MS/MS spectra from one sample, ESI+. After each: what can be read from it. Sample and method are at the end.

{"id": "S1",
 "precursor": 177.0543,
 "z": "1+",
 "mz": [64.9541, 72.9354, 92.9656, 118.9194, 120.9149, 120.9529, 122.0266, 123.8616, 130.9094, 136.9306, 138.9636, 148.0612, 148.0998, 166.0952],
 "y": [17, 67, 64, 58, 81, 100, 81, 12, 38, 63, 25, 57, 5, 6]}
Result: Tentative composition C10H9O3+. A better scan would help confirm this. Some main peaks are unassigned, so the spectrum may be mixed. Elutes at 8.0 min.

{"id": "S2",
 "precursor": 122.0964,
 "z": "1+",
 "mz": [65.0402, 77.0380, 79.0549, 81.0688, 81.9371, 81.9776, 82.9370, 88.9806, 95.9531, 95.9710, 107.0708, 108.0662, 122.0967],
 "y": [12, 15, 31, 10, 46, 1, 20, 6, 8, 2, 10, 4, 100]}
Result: Ion formula C8H12N+; adduct and structure open. Elutes at 8.0 min.

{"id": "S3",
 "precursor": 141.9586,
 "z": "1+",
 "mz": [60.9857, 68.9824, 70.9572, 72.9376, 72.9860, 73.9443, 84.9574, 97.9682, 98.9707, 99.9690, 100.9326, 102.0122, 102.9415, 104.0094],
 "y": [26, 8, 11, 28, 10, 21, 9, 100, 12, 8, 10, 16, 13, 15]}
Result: Likely inorganic or metal-containing ion. (p = 0.80). Elutes at 8.0 min.

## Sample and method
Source: Homo sapiens
MS platform: 6540 Q-TOF LC/MS
Time: 16 h
Treatment: IL-12/IL-18 cytokines
Material: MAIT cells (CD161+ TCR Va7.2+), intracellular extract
Data set: Metabolomics Workbench ST001653 - GNPS Mucosal-Associated-Invariant-T (MAIT) cells stimulated with IL-12/IL-12, anti-CD3/CD28 or both for 16 hours
Tags: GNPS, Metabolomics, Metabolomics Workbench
